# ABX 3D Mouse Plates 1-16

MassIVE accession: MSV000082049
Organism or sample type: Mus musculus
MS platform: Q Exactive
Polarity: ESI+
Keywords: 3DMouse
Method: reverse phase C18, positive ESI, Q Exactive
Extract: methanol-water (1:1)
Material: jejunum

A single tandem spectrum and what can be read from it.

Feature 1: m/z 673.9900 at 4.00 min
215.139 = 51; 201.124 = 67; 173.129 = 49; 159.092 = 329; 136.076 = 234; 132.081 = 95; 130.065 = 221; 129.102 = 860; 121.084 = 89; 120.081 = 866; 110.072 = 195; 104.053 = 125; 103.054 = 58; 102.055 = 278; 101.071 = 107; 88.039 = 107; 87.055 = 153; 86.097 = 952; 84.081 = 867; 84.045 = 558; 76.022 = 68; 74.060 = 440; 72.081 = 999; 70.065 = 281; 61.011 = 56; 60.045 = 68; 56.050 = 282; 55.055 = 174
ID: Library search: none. No confident formula. Fragments with one fitting formula: 159.092 C10H11N2+, 136.076 C8H10NO+, 132.081 C9H10N+, 130.065 C9H8N+, 129.102 C6H13N2O+, 120.081 C8H10N+, 110.072 C5H8N3+, 103.054 C8H7+, 102.055 C4H8NO2+, 101.071 C4H9N2O+, 88.039 C3H6NO2+, 87.055 C3H7N2O+, 86.097 C5H12N+, 84.081 C5H10N+, 84.045 C4H6NO+, 74.060 C3H8NO+, 72.081 C4H10N+, 70.065 C4H8N+, 60.045 C2H6NO+, 56.050 C3H6N+, 55.055 C4H7+. Often a marker: 159.092 (tryptophan immonium), 136.076 (tyrosine immonium), 130.065 (indole methylene); isomers are possible.
